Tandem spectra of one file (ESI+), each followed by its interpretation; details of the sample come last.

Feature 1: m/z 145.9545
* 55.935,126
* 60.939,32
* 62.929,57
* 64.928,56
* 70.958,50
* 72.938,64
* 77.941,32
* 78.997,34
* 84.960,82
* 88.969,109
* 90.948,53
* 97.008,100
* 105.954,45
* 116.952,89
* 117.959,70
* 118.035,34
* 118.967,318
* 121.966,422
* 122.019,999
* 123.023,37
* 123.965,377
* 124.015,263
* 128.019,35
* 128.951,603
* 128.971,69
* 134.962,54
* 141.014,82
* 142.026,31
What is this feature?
Reads as inorganic or metal-containing ion. (p = 0.80). RT = 0.1 min

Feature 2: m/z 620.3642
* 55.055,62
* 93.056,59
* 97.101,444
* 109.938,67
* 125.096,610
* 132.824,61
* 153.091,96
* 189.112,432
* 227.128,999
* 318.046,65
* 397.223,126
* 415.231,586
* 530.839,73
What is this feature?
Ion formula probably C30H54NO12+. RT = 0.7 min.
Peak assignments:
  55.055 C4H7+
  97.101 C7H13+
  125.096 C8H13O+
  153.091 C9H13O2+
  189.112 C9H17O4+
  227.128 C12H19O4+
  318.046 C11H12NO10+
  397.223 C21H33O7+
  415.231 C21H35O8+

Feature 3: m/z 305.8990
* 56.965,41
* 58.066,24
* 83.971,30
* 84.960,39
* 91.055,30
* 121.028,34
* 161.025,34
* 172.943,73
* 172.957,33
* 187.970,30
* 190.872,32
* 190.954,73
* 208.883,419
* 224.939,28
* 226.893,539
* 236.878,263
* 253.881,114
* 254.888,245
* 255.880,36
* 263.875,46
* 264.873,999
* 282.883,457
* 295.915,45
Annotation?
Reads as inorganic or metal-containing ion. (p = 0.80). RT = 0.1 min

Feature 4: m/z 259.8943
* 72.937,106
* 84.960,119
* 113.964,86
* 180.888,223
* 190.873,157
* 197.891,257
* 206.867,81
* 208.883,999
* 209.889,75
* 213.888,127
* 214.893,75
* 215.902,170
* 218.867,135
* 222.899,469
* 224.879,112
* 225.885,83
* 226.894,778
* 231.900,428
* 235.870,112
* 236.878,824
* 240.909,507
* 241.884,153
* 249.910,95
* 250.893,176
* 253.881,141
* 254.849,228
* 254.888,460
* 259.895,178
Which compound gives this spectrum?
Reads as inorganic or metal-containing ion. (p = 0.80). RT = 0.1 min

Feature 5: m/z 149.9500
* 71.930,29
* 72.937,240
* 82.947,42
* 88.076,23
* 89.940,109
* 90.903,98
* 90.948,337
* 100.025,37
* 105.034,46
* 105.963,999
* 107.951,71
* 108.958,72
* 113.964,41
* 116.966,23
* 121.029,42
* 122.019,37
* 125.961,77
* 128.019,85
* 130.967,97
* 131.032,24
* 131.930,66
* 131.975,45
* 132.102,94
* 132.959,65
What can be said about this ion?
Reads as inorganic or metal-containing ion. (p = 0.65). RT = 0.1 min

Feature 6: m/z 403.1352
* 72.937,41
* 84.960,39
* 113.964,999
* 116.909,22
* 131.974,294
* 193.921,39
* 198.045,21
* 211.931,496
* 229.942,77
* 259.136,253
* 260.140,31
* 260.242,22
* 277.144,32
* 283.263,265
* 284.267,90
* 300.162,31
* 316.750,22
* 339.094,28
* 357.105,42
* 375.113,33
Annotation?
Probably not a sample metabolite as such: iron adduct ion, FeC16H31N2O4S+. (p = 0.83). RT = 0.1 min

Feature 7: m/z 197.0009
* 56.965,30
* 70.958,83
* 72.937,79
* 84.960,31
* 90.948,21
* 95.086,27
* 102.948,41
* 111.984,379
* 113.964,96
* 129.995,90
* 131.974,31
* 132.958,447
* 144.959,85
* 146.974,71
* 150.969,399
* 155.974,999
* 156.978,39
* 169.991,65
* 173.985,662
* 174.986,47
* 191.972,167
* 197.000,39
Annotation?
Reads as inorganic or metal-containing ion. (p = 0.80). RT = 0.1 min

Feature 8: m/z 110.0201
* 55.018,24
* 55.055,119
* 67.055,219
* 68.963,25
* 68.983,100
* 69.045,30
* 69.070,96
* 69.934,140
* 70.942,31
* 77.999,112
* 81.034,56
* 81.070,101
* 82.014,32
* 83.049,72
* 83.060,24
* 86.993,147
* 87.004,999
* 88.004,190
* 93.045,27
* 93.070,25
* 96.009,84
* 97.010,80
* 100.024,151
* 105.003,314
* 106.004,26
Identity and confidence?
No confident match or formula. RT = 0.2 min

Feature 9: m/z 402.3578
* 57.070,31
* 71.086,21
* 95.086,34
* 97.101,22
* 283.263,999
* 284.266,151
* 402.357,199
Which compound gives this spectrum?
Tentatively 2-hexadecanoyloxyethyl-bis(2-hydroxyethyl)-methylazanium, CCCCCCCCCCCCCCCC(=O)OCC[N+](C)(CCO)CCO or a related isomer (C23H48NO4, [M]+). (p = 0.51). RT = 0.7 min.
Structure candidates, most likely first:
  40% 2-hexadecanoyloxyethyl-bis(2-hydroxyethyl)-methylazanium, CCCCCCCCCCCCCCCC(=O)OCC[N+](C)(CCO)CCO as [M]+
  5% 2-[2-[2-(methylamino)ethoxy]ethoxy]ethyl hexadecanoate, CCCCCCCCCCCCCCCC(=O)OCCOCCOCCNC as [M+H]+
  55% other
Peak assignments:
  283.263 C18H35O2+ loss of C5H13NO2
  402.357 C23H48NO4+ (precursor)

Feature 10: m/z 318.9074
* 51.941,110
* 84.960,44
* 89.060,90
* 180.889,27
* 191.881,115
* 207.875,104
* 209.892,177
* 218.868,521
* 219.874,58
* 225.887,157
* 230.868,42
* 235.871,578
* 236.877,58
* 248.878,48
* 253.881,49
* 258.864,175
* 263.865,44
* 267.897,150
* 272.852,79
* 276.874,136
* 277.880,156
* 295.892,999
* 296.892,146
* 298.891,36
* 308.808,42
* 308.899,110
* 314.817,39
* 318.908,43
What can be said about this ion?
Reads as inorganic or metal-containing ion. (p = 0.65). RT = 0.3 min

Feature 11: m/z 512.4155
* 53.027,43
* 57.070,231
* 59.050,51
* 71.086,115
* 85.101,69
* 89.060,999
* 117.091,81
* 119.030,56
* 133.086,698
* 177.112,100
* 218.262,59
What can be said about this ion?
Likely Dodecylheptaglycol, CCCCCCCCCCCCOCCOCCOCCOCCOCCOCCOCCO or a close isomer (C26H54O8, [M+NH4]+). (p = 0.72). RT = 0.7 min.
Structure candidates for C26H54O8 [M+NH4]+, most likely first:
  72% Dodecylheptaglycol, CCCCCCCCCCCCOCCOCCOCCOCCOCCOCCOCCO
  28% other
Peak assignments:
  57.070 C4H9+
  59.050 C3H7O+
  71.086 C5H11+
  85.101 C6H13+
  89.060 C4H9O2+
  117.091 C6H13O2+
  133.086 C6H13O3+
  177.112 C8H17O4+

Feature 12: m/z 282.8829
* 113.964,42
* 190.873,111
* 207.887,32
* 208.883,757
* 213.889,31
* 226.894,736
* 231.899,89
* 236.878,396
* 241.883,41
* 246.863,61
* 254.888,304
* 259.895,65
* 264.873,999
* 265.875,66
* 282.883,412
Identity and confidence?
Reads as inorganic or metal-containing ion. (p = 0.80). RT = 0.3 min

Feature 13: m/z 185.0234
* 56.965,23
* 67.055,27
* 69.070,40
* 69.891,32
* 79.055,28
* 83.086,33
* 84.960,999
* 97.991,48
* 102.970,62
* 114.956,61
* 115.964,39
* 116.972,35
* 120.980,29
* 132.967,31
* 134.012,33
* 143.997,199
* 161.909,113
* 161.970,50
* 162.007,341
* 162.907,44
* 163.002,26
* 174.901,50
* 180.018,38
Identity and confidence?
Probably not a sample metabolite as such: calcium adduct ion, CaC5H9N2O3+. (p = 0.93). RT = 0.4 min

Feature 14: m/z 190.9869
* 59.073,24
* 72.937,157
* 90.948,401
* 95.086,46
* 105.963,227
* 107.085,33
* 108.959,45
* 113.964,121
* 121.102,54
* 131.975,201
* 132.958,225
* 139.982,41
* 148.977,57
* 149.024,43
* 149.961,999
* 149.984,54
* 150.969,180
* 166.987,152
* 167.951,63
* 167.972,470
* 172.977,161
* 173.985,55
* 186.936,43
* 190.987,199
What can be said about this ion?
Reads as inorganic or metal-containing ion. (p = 0.80). RT = 0.2 min

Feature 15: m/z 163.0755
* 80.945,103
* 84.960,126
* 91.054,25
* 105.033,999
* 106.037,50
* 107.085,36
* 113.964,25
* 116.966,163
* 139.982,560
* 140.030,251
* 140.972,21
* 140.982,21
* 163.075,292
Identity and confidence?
The ion is C10H11O2+. RT = 0.7 min

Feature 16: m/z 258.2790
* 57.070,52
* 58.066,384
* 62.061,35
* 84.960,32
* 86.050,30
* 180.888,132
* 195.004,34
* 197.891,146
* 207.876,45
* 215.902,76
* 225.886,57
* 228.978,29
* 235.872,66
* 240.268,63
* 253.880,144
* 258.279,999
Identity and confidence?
Ion formula probably C16H36NO+. RT = 0.4 min

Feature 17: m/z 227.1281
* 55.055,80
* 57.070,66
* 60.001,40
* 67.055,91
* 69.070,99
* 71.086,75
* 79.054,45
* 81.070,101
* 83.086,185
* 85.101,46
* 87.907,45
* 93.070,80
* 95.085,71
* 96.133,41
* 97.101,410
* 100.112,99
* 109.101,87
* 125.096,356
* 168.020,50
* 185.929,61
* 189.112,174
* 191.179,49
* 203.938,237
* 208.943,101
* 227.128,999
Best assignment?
Ion formula probably C12H19O4+. Possibly formed in the source. (p = 0.64). RT = 0.7 min.
Peak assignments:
  55.055 C4H7+ loss of C8H12O4
  57.070 C4H9+ loss of C8H10O4
  67.055 C5H7+ loss of C7H12O4
  69.070 C5H9+ loss of C7H10O4
  71.086 C5H11+ loss of C7H8O4
  79.054 C6H7+ loss of C6H12O4
  81.070 C6H9+ loss of C6H10O4
  83.086 C6H11+ loss of C6H8O4
  85.101 C6H13+ loss of C6H6O4
  93.070 C7H9+ loss of C5H10O4
  95.085 C7H11+ loss of C5H8O4
  97.101 C7H13+ loss of C5H6O4
  109.101 C8H13+ loss of C4H6O4
  125.096 C8H13O+ loss of C4H6O3
  189.112 C9H17O4+ loss of C3H2
  227.128 C12H19O4+ (precursor)

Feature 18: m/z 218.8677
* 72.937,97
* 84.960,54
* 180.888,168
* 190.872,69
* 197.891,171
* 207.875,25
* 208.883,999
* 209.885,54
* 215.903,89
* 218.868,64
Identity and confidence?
Reads as inorganic or metal-containing ion. (p = 0.80). RT = 0.3 min

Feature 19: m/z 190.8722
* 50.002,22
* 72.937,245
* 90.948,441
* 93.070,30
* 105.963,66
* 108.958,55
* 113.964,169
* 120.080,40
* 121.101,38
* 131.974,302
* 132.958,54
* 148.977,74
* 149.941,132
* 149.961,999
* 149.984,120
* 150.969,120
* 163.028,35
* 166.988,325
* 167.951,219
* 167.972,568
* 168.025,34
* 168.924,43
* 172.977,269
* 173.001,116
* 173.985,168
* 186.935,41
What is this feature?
Reads as inorganic or metal-containing ion. (p = 0.65). RT = 0.3 min

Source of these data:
MS platform: Q Exactive
Sample: run type: blank
Project: ABX 3D Mouse Plates 22-28
